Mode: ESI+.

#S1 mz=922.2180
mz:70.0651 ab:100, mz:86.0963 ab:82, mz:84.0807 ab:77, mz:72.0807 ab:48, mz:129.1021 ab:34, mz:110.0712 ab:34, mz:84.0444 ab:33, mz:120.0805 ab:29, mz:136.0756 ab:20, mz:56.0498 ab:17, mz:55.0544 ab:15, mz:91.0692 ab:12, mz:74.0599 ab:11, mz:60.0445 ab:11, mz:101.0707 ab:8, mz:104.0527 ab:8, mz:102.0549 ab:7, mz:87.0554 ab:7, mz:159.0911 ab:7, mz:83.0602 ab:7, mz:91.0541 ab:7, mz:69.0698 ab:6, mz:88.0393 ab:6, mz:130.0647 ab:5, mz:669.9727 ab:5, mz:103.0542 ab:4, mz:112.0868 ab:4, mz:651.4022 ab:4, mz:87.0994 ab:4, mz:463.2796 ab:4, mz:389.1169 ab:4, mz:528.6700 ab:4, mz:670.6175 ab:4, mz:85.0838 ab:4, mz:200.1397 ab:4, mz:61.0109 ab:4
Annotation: Small ions: 136.0756 C8H10NO+, 110.0712 C5H8N3+, 86.0963 C5H12N+, 84.0807 C5H10N+, 84.0444 C4H6NO+, 72.0807 C4H10N+, 70.0651 C4H8N+, 56.0498 C3H6N+. RT = 305 s

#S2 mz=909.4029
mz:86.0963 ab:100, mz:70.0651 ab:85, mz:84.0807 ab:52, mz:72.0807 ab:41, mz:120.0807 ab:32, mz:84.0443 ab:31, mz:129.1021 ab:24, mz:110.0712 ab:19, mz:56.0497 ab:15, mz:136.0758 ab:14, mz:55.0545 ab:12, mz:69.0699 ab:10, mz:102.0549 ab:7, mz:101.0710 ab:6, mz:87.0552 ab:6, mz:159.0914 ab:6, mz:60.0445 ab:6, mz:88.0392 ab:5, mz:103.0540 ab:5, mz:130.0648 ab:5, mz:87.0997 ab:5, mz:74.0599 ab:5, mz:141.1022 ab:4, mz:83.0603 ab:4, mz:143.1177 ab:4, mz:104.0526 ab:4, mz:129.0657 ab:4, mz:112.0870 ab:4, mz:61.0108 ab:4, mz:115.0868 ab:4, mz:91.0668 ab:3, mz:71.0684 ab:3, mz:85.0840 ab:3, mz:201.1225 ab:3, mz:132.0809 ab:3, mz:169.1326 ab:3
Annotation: Small ions: 136.0758 C8H10NO+, 110.0712 C5H8N3+, 86.0963 C5H12N+, 84.0807 C5H10N+, 84.0443 C4H6NO+, 72.0807 C4H10N+, 70.0651 C4H8N+, 56.0497 C3H6N+. RT = 308 s

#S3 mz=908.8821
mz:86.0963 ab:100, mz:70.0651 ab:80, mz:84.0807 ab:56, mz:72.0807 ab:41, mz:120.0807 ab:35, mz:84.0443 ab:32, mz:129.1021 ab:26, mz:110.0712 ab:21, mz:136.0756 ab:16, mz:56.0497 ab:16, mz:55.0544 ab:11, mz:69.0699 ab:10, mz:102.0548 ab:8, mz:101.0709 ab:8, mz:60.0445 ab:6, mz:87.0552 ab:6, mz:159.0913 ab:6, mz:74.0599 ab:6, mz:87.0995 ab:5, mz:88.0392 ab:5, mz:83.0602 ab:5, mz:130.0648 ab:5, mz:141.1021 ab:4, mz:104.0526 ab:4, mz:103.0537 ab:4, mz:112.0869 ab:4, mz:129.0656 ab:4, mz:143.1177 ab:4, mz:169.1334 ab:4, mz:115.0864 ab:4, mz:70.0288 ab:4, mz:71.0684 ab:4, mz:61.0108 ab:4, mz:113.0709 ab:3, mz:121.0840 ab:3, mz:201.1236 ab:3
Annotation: Small ions: 136.0756 C8H10NO+, 110.0712 C5H8N3+, 86.0963 C5H12N+, 84.0807 C5H10N+, 84.0443 C4H6NO+, 72.0807 C4H10N+, 70.0651 C4H8N+, 56.0497 C3H6N+. RT = 305 s

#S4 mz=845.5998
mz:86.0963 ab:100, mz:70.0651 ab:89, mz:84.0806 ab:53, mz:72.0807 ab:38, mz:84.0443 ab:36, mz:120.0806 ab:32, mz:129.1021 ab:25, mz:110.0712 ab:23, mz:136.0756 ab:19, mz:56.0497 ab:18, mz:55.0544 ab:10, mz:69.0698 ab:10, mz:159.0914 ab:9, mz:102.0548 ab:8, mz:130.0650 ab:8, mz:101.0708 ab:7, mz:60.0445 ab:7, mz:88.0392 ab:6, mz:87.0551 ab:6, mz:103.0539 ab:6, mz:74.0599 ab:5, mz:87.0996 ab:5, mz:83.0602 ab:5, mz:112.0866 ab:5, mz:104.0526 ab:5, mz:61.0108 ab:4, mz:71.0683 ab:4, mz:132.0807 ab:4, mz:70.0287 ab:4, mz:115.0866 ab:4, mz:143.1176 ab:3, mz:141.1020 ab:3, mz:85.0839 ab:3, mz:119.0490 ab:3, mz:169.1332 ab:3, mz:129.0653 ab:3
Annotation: Small ions: 136.0756 C8H10NO+, 110.0712 C5H8N3+, 86.0963 C5H12N+, 84.0806 C5H10N+, 84.0443 C4H6NO+, 72.0807 C4H10N+, 70.0651 C4H8N+, 56.0497 C3H6N+. RT = 304 s

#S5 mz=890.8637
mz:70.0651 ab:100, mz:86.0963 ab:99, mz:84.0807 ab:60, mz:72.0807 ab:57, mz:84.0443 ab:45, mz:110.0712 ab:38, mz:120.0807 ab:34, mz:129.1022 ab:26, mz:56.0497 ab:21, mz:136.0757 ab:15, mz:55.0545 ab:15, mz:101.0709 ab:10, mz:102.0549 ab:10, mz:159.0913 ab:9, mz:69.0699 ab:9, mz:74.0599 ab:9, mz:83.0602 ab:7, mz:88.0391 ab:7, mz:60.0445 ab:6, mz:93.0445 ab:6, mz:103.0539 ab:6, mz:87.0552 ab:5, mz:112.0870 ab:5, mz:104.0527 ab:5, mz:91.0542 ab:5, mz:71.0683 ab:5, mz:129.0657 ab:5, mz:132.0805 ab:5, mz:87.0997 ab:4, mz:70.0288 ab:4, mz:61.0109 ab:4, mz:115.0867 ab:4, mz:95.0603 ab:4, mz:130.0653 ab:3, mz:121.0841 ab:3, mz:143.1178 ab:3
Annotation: Small ions: 136.0757 C8H10NO+, 110.0712 C5H8N3+, 86.0963 C5H12N+, 84.0807 C5H10N+, 84.0443 C4H6NO+, 72.0807 C4H10N+, 70.0651 C4H8N+, 56.0497 C3H6N+. RT = 306 s

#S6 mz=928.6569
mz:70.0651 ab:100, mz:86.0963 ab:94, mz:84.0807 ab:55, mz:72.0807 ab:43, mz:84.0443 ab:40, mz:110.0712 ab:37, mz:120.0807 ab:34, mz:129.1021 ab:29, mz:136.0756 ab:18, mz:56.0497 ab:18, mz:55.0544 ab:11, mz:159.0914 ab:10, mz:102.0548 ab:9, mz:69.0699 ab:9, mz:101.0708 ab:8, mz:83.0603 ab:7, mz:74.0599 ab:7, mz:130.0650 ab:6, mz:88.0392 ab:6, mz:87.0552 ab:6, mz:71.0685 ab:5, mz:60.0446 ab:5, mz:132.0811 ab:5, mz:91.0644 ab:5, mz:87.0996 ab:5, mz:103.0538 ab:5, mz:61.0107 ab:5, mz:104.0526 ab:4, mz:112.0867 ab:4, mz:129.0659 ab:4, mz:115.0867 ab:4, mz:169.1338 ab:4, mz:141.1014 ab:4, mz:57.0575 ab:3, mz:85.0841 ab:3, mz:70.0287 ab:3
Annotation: Small ions: 136.0756 C8H10NO+, 110.0712 C5H8N3+, 86.0963 C5H12N+, 84.0807 C5H10N+, 84.0443 C4H6NO+, 72.0807 C4H10N+, 70.0651 C4H8N+, 56.0497 C3H6N+. RT = 305 s

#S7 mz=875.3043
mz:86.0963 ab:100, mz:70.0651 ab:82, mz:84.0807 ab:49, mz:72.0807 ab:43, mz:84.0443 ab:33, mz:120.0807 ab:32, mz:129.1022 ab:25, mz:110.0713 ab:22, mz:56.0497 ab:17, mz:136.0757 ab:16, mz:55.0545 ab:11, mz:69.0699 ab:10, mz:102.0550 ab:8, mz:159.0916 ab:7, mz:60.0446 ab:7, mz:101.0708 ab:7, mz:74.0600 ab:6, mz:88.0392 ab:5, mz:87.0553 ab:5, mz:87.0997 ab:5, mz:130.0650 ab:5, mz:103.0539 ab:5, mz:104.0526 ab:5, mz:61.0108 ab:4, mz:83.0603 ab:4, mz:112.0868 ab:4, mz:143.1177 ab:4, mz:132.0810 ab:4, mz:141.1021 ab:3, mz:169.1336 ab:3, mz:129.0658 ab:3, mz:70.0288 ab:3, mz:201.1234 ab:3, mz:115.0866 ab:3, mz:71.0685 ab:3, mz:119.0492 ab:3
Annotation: Small ions: 136.0757 C8H10NO+, 110.0713 C5H8N3+, 86.0963 C5H12N+, 84.0807 C5H10N+, 84.0443 C4H6NO+, 72.0807 C4H10N+, 70.0651 C4H8N+, 56.0497 C3H6N+. RT = 307 s

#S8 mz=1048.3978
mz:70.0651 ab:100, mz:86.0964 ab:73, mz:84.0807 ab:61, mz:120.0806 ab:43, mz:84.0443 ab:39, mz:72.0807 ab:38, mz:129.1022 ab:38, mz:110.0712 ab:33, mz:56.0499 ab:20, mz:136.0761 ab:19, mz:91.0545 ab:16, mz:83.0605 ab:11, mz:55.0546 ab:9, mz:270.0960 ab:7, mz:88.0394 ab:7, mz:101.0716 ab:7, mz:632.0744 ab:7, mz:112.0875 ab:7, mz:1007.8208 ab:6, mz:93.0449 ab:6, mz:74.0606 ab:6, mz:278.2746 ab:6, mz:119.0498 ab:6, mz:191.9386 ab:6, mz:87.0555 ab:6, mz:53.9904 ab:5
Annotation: Small ions: 136.0761 C8H10NO+, 110.0712 C5H8N3+, 86.0964 C5H12N+, 84.0807 C5H10N+, 84.0443 C4H6NO+, 72.0807 C4H10N+, 70.0651 C4H8N+, 56.0499 C3H6N+. RT = 307 s

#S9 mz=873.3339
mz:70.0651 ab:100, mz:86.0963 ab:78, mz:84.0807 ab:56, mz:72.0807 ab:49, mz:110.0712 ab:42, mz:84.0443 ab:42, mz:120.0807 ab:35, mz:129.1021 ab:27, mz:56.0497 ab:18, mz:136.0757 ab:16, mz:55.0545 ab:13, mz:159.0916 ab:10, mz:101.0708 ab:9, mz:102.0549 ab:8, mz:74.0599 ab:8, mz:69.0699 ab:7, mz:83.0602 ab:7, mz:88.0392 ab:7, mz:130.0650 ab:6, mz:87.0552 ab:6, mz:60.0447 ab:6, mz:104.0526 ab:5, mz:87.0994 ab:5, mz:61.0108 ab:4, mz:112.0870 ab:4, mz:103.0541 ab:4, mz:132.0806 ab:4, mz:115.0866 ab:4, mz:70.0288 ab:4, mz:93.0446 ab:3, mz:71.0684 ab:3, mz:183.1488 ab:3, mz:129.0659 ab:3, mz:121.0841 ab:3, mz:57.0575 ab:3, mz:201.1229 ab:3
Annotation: Small ions: 136.0757 C8H10NO+, 110.0712 C5H8N3+, 86.0963 C5H12N+, 84.0807 C5H10N+, 84.0443 C4H6NO+, 72.0807 C4H10N+, 70.0651 C4H8N+, 56.0497 C3H6N+. RT = 305 s

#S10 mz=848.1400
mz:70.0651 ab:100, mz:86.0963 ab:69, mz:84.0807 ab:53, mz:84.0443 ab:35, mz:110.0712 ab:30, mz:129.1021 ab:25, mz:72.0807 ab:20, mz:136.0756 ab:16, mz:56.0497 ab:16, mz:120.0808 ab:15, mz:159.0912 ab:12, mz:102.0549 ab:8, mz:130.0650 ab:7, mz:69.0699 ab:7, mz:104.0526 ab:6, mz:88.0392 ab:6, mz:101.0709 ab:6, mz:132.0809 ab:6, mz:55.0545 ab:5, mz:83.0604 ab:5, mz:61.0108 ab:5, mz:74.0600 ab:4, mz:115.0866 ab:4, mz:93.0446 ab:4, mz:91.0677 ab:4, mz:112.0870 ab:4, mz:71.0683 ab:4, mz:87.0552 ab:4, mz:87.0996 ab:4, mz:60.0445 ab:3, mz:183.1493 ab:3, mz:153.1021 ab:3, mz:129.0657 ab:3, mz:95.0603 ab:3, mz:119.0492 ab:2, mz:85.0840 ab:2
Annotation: Small ions: 136.0756 C8H10NO+, 110.0712 C5H8N3+, 86.0963 C5H12N+, 84.0807 C5H10N+, 84.0443 C4H6NO+, 72.0807 C4H10N+, 70.0651 C4H8N+, 56.0497 C3H6N+. RT = 304 s

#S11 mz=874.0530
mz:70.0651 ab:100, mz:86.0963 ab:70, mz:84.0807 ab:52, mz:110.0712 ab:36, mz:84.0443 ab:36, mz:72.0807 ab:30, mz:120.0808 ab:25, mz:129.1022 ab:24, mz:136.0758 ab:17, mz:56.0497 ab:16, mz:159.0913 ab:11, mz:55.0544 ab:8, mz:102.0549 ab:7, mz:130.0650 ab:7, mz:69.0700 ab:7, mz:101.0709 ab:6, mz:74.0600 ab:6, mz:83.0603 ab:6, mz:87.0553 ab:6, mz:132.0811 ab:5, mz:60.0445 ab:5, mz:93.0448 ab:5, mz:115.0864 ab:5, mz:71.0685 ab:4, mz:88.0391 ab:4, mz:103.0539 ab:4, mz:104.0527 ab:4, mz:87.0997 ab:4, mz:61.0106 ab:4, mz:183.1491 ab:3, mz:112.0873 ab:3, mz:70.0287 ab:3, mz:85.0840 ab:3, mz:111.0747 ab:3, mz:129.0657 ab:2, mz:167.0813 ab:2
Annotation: Small ions: 136.0758 C8H10NO+, 110.0712 C5H8N3+, 86.0963 C5H12N+, 84.0807 C5H10N+, 84.0443 C4H6NO+, 72.0807 C4H10N+, 70.0651 C4H8N+, 56.0497 C3H6N+. RT = 306 s

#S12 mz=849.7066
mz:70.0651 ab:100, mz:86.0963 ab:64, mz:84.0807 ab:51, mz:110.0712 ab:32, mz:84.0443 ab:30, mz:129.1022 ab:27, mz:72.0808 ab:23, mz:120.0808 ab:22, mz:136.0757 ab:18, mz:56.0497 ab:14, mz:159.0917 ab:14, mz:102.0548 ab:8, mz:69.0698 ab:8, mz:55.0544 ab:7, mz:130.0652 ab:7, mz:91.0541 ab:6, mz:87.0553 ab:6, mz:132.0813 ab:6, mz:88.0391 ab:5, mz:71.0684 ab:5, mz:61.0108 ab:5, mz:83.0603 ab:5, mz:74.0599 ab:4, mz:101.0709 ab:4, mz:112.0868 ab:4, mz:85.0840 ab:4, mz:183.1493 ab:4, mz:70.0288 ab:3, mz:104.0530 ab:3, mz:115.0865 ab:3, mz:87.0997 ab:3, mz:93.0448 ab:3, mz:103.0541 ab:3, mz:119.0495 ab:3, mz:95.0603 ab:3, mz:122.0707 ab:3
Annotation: Small ions: 136.0757 C8H10NO+, 110.0712 C5H8N3+, 86.0963 C5H12N+, 84.0807 C5H10N+, 84.0443 C4H6NO+, 72.0808 C4H10N+, 70.0651 C4H8N+, 56.0497 C3H6N+. RT = 306 s

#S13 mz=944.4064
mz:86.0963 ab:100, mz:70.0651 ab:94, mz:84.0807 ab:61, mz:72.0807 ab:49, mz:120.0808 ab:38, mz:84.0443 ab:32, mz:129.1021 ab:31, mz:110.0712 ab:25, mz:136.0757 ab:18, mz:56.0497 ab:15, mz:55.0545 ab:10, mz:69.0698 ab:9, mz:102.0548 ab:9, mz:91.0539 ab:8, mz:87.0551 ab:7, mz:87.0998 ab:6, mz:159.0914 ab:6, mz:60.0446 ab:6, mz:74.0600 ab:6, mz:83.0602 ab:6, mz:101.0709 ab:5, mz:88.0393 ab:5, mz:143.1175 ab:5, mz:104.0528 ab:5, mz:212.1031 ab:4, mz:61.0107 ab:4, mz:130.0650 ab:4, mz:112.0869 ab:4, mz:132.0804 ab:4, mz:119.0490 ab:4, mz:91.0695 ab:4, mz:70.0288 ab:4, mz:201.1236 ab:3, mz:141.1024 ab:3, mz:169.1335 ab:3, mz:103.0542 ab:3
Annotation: Small ions: 136.0757 C8H10NO+, 110.0712 C5H8N3+, 86.0963 C5H12N+, 84.0807 C5H10N+, 84.0443 C4H6NO+, 72.0807 C4H10N+, 70.0651 C4H8N+, 56.0497 C3H6N+. RT = 307 s

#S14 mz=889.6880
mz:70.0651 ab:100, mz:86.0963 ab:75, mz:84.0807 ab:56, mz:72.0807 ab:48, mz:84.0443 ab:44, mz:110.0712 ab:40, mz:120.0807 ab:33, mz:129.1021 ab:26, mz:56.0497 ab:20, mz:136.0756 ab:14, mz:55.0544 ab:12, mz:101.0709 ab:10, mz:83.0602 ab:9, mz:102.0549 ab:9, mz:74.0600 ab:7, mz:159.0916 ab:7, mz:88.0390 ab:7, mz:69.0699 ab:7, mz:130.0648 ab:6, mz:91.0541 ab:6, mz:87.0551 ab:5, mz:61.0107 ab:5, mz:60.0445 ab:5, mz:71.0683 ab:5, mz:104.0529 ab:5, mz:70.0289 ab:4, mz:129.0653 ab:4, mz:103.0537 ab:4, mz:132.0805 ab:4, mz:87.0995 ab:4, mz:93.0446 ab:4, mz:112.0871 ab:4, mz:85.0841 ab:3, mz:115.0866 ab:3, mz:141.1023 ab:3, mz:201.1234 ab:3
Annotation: Small ions: 136.0756 C8H10NO+, 110.0712 C5H8N3+, 86.0963 C5H12N+, 84.0807 C5H10N+, 84.0443 C4H6NO+, 72.0807 C4H10N+, 70.0651 C4H8N+, 56.0497 C3H6N+. RT = 305 s

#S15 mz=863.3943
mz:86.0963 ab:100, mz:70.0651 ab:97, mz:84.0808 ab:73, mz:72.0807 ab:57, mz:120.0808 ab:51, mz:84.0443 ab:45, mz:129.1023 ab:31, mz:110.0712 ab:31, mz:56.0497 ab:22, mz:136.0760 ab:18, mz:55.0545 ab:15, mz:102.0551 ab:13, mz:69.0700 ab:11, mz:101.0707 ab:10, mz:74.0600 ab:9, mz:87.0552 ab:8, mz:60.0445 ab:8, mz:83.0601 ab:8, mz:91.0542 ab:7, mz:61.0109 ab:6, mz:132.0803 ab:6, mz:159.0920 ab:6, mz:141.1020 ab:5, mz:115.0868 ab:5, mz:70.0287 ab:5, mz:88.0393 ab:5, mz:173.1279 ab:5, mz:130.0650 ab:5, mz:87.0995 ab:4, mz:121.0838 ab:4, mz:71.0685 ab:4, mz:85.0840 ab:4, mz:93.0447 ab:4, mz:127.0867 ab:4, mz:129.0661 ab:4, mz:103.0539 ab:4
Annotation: Small ions: 136.0760 C8H10NO+, 110.0712 C5H8N3+, 86.0963 C5H12N+, 84.0808 C5H10N+, 84.0443 C4H6NO+, 72.0807 C4H10N+, 70.0651 C4H8N+, 56.0497 C3H6N+. RT = 306 s

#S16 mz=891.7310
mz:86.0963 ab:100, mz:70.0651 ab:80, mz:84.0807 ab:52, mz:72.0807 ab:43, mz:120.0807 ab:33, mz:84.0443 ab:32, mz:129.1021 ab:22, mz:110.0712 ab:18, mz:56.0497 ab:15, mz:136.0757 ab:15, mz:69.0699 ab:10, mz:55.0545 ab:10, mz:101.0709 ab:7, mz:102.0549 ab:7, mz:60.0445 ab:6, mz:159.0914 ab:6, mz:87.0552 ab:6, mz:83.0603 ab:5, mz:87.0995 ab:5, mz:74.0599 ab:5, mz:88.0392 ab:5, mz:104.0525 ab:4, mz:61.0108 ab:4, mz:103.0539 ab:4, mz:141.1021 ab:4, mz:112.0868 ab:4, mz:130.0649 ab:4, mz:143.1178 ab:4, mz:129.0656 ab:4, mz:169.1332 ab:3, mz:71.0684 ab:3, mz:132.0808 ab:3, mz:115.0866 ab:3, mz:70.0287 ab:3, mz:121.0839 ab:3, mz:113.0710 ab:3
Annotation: Small ions: 136.0757 C8H10NO+, 110.0712 C5H8N3+, 86.0963 C5H12N+, 84.0807 C5H10N+, 84.0443 C4H6NO+, 72.0807 C4H10N+, 70.0651 C4H8N+, 56.0497 C3H6N+. RT = 305 s

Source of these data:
Source: Mus musculus
MS platform: Q Exactive
Material: feces
Extract: 70% methanol
Genotype: Baat knockout
Dataset: BAAT knockout mouse metabolome
